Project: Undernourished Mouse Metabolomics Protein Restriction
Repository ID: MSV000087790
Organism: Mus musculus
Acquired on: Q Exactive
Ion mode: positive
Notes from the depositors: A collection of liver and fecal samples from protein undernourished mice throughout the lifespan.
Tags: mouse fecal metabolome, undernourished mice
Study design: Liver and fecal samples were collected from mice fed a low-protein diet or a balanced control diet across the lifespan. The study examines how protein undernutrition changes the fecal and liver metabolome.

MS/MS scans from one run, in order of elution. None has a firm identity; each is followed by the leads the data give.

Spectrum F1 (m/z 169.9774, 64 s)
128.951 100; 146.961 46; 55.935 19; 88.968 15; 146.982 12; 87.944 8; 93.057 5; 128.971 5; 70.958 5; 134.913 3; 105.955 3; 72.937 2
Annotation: Likely inorganic or metal-containing ion. Confidence 0.80.

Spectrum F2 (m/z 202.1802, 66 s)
202.180 100 precursor; 102.091 66 C5H12NO+; 62.060 31 C2H8NO+; 128.950 25; 148.977 23; 146.961 11; 55.935 10; 89.940 9; 123.117 6 C9H15+ (C2H9NO2 lost); 81.070 6 C6H9+; 130.966 5; 148.019 5; 107.950 5; 85.065 5 C5H9O+
Annotation: [M+H]+ of C11H23NO2; best candidate, uncertain: 4-Hydroxy-1-(2-hydroxyethyl)-2,2,6,6-tetramethylpiperidine, CC1(C)CC(O)CC(C)(C)N1CCO. Confidence 0.63.
Candidates for C11H23NO2 [M+H]+, with the chance of each: 4-Hydroxy-1-(2-hydroxyethyl)-2,2,6,6-tetramethylpiperidine, CC1(C)CC(O)CC(C)(C)N1CCO (0.63) | none of these (0.37)

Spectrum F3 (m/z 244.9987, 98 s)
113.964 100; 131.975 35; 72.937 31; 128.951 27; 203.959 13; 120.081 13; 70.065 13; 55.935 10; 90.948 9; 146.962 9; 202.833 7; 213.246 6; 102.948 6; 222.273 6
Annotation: Likely inorganic or metal-containing ion. Confidence 0.65.

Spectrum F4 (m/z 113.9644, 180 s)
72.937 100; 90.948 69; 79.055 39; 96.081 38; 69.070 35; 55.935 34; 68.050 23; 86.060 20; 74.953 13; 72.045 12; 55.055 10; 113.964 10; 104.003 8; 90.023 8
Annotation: Reads as iron adduct ion (FeC2H4NO+). Confidence 0.97.

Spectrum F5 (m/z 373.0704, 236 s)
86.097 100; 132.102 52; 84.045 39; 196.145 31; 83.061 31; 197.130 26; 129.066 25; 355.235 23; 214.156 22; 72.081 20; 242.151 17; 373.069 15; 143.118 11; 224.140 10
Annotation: Fragments with one fitting formula: 129.066 C5H9N2O2+, 86.097 C5H12N+, 84.045 C4H6NO+, 83.061 C4H7N2+, 72.081 C4H10N+.

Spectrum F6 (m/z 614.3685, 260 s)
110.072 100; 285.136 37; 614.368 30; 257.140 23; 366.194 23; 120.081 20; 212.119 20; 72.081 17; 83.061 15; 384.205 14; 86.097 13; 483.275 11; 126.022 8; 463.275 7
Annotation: Fragments with one fitting formula: 120.081 C8H10N+, 86.097 C5H12N+, 83.061 C4H7N2+, 72.081 C4H10N+. Formula candidates: C30H52N3O10+ (94% of fragment height).

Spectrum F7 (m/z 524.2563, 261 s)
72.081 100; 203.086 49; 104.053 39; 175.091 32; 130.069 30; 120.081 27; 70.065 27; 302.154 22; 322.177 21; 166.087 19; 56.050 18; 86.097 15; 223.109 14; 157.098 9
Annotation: Fragments with one fitting formula: 120.081 C8H10N+, 86.097 C5H12N+, 72.081 C4H10N+, 70.065 C4H8N+, 56.050 C3H6N+.

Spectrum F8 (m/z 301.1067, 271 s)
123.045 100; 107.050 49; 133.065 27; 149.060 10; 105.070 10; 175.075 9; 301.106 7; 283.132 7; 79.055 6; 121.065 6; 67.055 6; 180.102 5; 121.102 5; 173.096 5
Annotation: Fragments with one fitting formula: 123.045 C7H7O2+, 121.102 C9H13+, 121.065 C8H9O+, 107.050 C7H7O+, 105.070 C8H9+, 79.055 C6H7+, 67.055 C5H7+. Formula candidates: C17H17O5+ (92% of fragment height).

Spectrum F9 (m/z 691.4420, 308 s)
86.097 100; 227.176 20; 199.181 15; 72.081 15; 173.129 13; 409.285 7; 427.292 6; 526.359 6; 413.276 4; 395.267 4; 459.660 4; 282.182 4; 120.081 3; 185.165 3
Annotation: Fragments with one fitting formula: 86.097 C5H12N+, 72.081 C4H10N+. Formula candidates: C34H63N2O12+ (85% of fragment height).

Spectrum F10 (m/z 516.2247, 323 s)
213.092 100 C14H13O2+; 107.050 36 C7H7O+; 319.135 24 C21H19O3+; 225.092 23 C15H13O2+; 126.023 12; 119.050 9 C8H7O+; 91.055 8 C7H7+; 185.097 7 C13H13O+; 211.076 6 C14H11O2+; 79.055 6 C6H7+; 195.082 6 C14H11O+; 137.060 5 C8H9O2+; 167.086 4 C13H11+; 197.097 4 C14H13O+
Annotation: Tentative composition C27H34NO9+. Confidence 0.55.

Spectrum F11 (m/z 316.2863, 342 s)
316.286 100 precursor; 298.274 40 C18H36NO2+ (H2O lost); 69.070 25 C5H9+; 95.086 23 C7H11+; 280.264 23 C18H34NO+ (2 H2O lost); 81.070 19 C6H9+; 60.045 18 C2H6NO+; 121.102 16 C9H13+; 57.070 13 C4H9+; 67.055 13 C5H7+; 83.086 13 C6H11+; 55.055 12 C4H7+; 286.273 12; 93.070 10 C7H9+
Annotation: Tentatively the lipid SPB 18:1;O3 (C18H37NO3, [M+H]+). Confidence 0.57.

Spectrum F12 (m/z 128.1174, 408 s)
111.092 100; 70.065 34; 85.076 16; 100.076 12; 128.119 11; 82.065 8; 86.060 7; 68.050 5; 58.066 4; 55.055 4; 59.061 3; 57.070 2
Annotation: Fragments with one fitting formula: 111.092 C6H11N2+, 85.076 C4H9N2+, 82.065 C5H8N+, 70.065 C4H8N+.

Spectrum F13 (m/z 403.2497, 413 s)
385.238 100 C24H33O4+ (H2O lost); 367.227 69 C24H31O3+ (2 H2O lost); 107.050 40 C7H7O+; 349.217 8 C24H29O2+ (3 H2O lost); 67.054 8 C5H7+; 197.096 8 C14H13O+; 69.070 7 C5H9+; 93.070 7 C7H9+; 81.070 6 C6H9+; 211.113 6 C15H15O+; 95.085 6 C7H11+; 107.086 6 C8H11+; 55.055 6 C4H7+; 151.839 5
Annotation: [M+H]+ of C24H34O5; a weak lead is Gamabufotalin, CC12CCC(O)CC1CCC1C2C(O)CC2(C)C(c3ccc(=O)oc3)CCC12O or something close to it. Class: Steroids and steroid derivatives. Confidence 0.64.
Candidates for C24H34O5 [M+H]+, with the chance of each: Gamabufotalin, CC12CCC(O)CC1CCC1C2C(O)CC2(C)C(c3ccc(=O)oc3)CCC12O (0.39) | Telocinobufagin, CC12CCC(O)CC1(O)CCC1C2CCC2(C)C(c3ccc(=O)oc3)CCC12O (0.16) | CC12CCC(O)CC1CCC1C2(O)CCC2(C)C(c3ccc(=O)oc3)CCC12O (0.06) | Bufogenin B, CC12CCC(O)CC1CCC1C2CCC2(C)C(c3ccc(=O)oc3)C(O)CC12O (0.03) | 12alpha-hydroxybufalin, CC12CCC(O)CC1CCC1C2CC(O)C2(C)C(c3ccc(=O)oc3)CCC12O (0.03) | none of these (0.33)

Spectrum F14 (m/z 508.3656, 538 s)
165.091 100 C10H13O2+; 427.357 64; 445.371 25; 69.070 14 C5H9+; 205.122 9 C13H17O2+; 83.085 8 C6H11+; 95.086 7 C7H11+; 81.070 7 C6H9+; 177.054 7 C10H9O3+; 191.106 6 C12H15O2+; 177.091 5 C11H13O2+; 55.055 5 C4H7+; 57.070 4 C4H9+; 149.096 4 C10H13O+
Annotation: Tentative composition C29H50NO6+. Confidence 0.52.
